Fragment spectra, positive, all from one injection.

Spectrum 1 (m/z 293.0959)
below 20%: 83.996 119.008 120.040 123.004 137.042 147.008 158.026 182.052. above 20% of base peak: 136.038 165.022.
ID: No confident formula. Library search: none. Elutes at 1.1 min.

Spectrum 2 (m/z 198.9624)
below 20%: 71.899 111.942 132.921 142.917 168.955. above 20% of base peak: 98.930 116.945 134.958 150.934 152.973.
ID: Likely inorganic or metal-containing ion. Confidence 0.80. Elutes at 4.1 min.

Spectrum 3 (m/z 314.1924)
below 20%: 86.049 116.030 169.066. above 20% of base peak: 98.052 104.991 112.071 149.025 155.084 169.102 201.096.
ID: Fragments with one fitting formula: 169.102 C13H13+. No confident formula. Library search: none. Elutes at 2.7 min.

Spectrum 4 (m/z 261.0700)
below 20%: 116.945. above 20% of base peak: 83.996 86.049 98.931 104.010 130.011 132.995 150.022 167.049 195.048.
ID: No confident formula. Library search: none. Elutes at 0.9 min.

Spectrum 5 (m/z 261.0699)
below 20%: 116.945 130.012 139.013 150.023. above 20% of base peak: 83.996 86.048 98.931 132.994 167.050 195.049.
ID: Fragments with one fitting formula: 139.013 C5H3N2O3+. No confident formula. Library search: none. Elutes at 1.0 min.

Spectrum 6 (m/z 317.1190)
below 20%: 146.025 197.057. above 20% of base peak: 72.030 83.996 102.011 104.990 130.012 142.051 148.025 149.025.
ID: No confident formula. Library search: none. Elutes at 1.6 min.

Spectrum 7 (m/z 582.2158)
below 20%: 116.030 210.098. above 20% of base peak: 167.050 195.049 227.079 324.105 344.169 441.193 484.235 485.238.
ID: Neutral losses: H3PO4 to 484.235, C2H8NO4P to 441.193. No confident formula. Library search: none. Elutes at 1.0 min.

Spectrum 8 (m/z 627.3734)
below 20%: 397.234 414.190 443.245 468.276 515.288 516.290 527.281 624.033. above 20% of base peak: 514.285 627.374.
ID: No confident formula. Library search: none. Elutes at 4.5 min.

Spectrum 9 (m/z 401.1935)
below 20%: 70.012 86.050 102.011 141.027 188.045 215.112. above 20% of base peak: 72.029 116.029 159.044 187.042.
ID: No confident formula. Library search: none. Elutes at 2.0 min.

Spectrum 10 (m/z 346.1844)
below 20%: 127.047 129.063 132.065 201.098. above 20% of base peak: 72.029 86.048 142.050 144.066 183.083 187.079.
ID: Fragments with one fitting formula: 144.066 C6H10NO3+, 142.050 C6H8NO3+, 132.065 C5H10NO3+. No confident formula. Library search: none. Elutes at 2.5 min.

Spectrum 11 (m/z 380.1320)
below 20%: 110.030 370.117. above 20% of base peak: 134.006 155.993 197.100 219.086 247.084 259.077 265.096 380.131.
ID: No confident formula. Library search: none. Elutes at 1.7 min.

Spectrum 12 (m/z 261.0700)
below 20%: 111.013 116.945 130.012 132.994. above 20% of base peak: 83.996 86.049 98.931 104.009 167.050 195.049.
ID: No confident formula. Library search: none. Elutes at 1.0 min.

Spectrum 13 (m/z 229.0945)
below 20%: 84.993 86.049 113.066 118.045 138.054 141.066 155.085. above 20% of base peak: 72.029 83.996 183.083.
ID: Ranked ion formulas (unconfirmed): C8H13N4O4+, score 0.14. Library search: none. Elutes at 0.9 min.

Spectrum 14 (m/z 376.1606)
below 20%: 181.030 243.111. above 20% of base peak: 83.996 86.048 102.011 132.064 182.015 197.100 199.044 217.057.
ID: Fragments with one fitting formula: 132.064 C5H10NO3+. No confident formula. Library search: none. Elutes at 0.9 min.

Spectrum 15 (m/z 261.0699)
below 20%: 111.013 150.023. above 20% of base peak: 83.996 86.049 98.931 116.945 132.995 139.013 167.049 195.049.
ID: No confident formula. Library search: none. Elutes at 1.0 min.

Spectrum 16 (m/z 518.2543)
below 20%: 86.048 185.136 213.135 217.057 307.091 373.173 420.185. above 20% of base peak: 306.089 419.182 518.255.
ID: Ranked ion formulas (unconfirmed): C23H40N3O8S+, score 0.13. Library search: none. Elutes at 2.9 min.

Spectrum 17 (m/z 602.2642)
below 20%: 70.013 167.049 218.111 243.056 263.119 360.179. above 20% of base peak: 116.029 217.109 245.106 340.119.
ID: Ranked ion formulas (unconfirmed): C28H44NO11S+, score 0.10. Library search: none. Elutes at 3.4 min.

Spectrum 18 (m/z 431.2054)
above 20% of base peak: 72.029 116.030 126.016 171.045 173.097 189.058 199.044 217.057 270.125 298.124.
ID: No confident formula. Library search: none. Elutes at 1.4 min.

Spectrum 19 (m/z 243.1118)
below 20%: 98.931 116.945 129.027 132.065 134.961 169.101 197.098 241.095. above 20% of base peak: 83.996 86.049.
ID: Fragments with one fitting formula: 169.101 C13H13+. Ranked ion formulas (unconfirmed): C14H15N2O2+, score 0.27. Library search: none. Elutes at 2.2 min.

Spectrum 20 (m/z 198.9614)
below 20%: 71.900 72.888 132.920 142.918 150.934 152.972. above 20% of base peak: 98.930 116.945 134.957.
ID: Likely inorganic or metal-containing ion. Confidence 0.80. Elutes at 4.0 min.

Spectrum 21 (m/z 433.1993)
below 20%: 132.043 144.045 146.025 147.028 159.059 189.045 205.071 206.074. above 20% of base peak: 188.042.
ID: Ranked ion formulas (unconfirmed): C22H29N2O7+, score 0.39. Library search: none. Elutes at 0.9 min.

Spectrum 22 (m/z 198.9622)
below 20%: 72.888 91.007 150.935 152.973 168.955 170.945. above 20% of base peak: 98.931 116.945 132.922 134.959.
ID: Likely inorganic or metal-containing ion. Confidence 0.80. Elutes at 4.1 min.

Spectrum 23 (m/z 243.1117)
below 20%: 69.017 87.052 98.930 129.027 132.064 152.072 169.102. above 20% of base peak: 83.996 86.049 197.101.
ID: Ranked ion formulas (unconfirmed): C14H15N2O2+, score 0.65. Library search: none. Elutes at 2.3 min.

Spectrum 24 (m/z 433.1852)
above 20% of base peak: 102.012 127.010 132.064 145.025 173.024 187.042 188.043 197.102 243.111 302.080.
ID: No confident formula. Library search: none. Elutes at 1.1 min.

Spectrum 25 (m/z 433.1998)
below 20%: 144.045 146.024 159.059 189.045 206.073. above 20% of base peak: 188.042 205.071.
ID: Ranked ion formulas (unconfirmed): C22H29N2O7+, score 0.13. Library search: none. Elutes at 0.8 min.

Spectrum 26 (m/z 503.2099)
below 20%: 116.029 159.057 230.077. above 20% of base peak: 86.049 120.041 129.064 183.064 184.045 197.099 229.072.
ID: Ranked ion formulas (unconfirmed): C26H30F3N4OS+, score 0.19. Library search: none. Elutes at 3.2 min.

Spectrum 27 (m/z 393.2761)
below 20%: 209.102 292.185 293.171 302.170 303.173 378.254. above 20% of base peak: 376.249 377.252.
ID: Neutral losses: NH3 to 376.249. Ranked ion formulas (unconfirmed): C19H41N2O4S+, score 0.18. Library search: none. Elutes at 4.4 min.

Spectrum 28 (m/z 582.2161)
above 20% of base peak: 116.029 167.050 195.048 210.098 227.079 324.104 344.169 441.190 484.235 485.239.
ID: Neutral losses: H3PO4 to 484.235. Ranked ion formulas (unconfirmed): C31H36NO8S+, score 0.12. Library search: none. Elutes at 0.9 min.

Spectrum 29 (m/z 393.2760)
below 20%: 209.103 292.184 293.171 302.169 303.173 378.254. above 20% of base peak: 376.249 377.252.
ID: Neutral losses: NH3 to 376.249. Ranked ion formulas (unconfirmed): C22H37N2O4+, score 0.70. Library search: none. Elutes at 4.5 min.

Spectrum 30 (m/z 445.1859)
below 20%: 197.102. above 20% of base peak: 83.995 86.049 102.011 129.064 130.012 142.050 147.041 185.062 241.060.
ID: Fragments with one fitting formula: 142.050 C6H8NO3+. No confident formula. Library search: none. Elutes at 1.8 min.

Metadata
Source: Photobacterium galatheae
Instrument: impact HD
Preparation in this study: Culture extracts by C18 SPE, resuspended in 80% methanol with amitriptyline standard; UltiMate 3000 UPLC, Kinetex C18 column (50x2.1 mm), Maxis Q-TOF, ESI positive, 5-100% acetonitrile gradient.
Sample metadata: extract: water; medium: DSMZ medium 535; setting: growth temperature 28 C; strain: DSM 100496
Title: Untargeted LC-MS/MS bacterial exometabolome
